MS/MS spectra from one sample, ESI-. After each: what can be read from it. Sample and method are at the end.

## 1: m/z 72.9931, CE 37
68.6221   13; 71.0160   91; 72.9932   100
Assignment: Ion formula probably C2HO3-. Possibly formed in the source. Much of the strong signal is not assigned to this ion. Observed at 57.1 min.

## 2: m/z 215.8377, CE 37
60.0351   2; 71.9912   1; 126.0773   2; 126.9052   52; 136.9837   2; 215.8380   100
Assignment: Reads as inorganic or metal-containing ion. Observed at 56.9 min.

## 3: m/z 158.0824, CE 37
65.0097   16; 72.0455   100 "C3H6NO-"; 81.0262   16; 158.0824   56 "precursor"
Assignment: C7H12NO3-; most likely C7H13NO3 as [M-H]-. No structure assigned. Observed at 57.1 min.

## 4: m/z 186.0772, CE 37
74.0249   100 "C2H4NO2-"; 125.0972   47; 126.9056   46
Assignment: Ion formula probably C8H12NO4-. Observed at 57.1 min.

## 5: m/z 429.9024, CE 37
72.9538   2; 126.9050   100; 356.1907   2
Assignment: Reads as inorganic or metal-containing ion. Observed at 56.8 min.

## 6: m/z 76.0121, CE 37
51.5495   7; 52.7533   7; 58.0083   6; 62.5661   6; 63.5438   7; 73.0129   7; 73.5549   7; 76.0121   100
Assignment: Composition C2H3O3-; not identified further. What was isolated is the M+1 isotope of that ion. Observed at 56.9 min.

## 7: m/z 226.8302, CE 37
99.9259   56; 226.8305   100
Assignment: Reads as inorganic or metal-containing ion. Observed at 57.2 min.

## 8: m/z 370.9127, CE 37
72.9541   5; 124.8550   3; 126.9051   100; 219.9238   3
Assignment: Reads as inorganic or metal-containing ion. Observed at 56.8 min.

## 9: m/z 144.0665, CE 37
51.9525   12; 58.0297   100 "C2H4NO-"; 102.0560   32 "C4H8NO2-"; 112.9801   13
Assignment: Tentatively 4-acetamidobutanoate, CC(=O)NCCCC(=O)O (C6H11NO3, [M-H]-). Class: Carboxylic acids and derivatives. Observed at 57.0 min.
Candidates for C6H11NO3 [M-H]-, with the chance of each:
- 4-acetamidobutanoate, CC(=O)NCCCC(=O)O (0.60)
- 2-acetamidobutanoic acid, CCC(NC(C)=O)C(=O)O (0.08)
- something else (0.32)

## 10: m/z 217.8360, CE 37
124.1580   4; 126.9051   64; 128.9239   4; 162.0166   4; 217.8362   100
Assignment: Reads as inorganic or metal-containing ion. Observed at 56.7 min.

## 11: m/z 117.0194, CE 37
66.9634   7; 73.0294   100 "C3H5O2-"; 90.0097   35; 99.9259   11; 117.0206   79 "precursor"
Assignment: C4H5O4-; most likely C4H6O4 as [M-H]-. No structure assigned. The spectrum may be mixed. Observed at 56.9 min.
Candidates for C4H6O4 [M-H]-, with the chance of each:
- Succinic acid, O=C(O)CCC(=O)O (0.08)
- CC(O)C(=O)C(=O)O (0.06)
- 2-(2-hydroxyoxiran-2-yl)acetic acid, O=C(O)CC1(O)CO1 (0.06)
- Methylmalonic acid, CC(C(=O)O)C(=O)O (0.03)
- something else (0.77)

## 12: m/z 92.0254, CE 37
65.0145   100 "C3HN2-"; 92.0256   17 "precursor"
Assignment: C4H2N3-; most likely C4H3N3 as [M-H]-. No structure assigned. This scan alone may not settle the call. Observed at 56.9 min.

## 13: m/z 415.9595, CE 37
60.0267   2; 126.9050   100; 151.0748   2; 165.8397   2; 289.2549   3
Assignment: Reads as inorganic or metal-containing ion. Observed at 57.2 min.

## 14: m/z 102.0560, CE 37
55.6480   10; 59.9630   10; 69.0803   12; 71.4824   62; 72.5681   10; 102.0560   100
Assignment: Composition C4H8NO2-; not identified further. This scan alone may not settle the call. Observed at 56.8 min.

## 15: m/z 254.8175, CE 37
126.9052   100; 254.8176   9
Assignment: Reads as inorganic or metal-containing ion. Observed at 57.2 min.

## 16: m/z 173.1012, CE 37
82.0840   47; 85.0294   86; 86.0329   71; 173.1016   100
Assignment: Composition C8H14NO3-; not identified further. What was isolated is the M+1 isotope of that ion. Observed at 57.2 min.

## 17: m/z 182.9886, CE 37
51.8834   3; 68.9958   65 "CF3-"; 72.3505   5; 72.3541   4; 79.1556   3; 112.9856   100 "C2F3O2-"
Assignment: Composition C3HF6O2-; not identified further. Class: Organooxygen compounds. Observed at 57.1 min.

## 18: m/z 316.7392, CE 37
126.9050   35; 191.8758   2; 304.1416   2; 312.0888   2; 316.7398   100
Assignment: Reads as inorganic or metal-containing ion. Observed at 57.0 min.

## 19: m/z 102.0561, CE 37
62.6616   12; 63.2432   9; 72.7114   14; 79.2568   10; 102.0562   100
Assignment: Ion formula probably C4H8NO2-. Possibly formed in the source. Observed at 57.2 min.

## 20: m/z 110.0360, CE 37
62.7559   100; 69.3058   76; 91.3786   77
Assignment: Ion formula probably C4H4N3O-. This ion alone may not settle the call. Much of the strong signal is not assigned to this ion. Observed at 56.7 min.

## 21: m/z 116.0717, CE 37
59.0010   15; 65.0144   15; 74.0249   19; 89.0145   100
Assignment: Ion formula probably C5H10NO2-. Possibly formed in the source. The spectrum may be mixed. Observed at 56.9 min.

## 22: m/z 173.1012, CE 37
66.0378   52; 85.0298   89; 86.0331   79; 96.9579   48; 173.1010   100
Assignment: Ion formula probably C8H14NO3-. What was isolated is the M+1 isotope of that ion. Observed at 56.8 min.

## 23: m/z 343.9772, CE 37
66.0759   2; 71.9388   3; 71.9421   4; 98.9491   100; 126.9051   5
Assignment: Reads as inorganic or metal-containing ion. Observed at 56.9 min.

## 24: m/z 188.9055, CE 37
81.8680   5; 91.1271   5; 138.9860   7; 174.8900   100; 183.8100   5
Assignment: Reads as inorganic or metal-containing ion. Observed at 57.1 min.

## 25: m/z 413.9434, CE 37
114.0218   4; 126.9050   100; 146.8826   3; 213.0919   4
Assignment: Reads as inorganic or metal-containing ion. Observed at 56.8 min.

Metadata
Organism or sample type: Mus musculus
Acquired on: Thermo Q Exactive Plus Orbitrap
Preparation in this study: Hepatocytes extracted on dry ice with 80:20 methanol:water, dried, reconstituted in acetonitrile:methanol:water; mixed mode HILICpak VT50 2D column, Q Exactive Plus, negative ESI, full MS 65-975 m/z.
Treatment: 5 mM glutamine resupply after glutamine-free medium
Genotype: GLS2 knockout
Material: primary hepatocytes
Time: 60 min after glutamine
Sample: chromatography: Other; HILICpak VT50 2D column (150 mm x 2.0 mm, 5 µm particle size, Shodex, Japan)
Study: GLS2KO vs WT mouse hepatocytes
Accession: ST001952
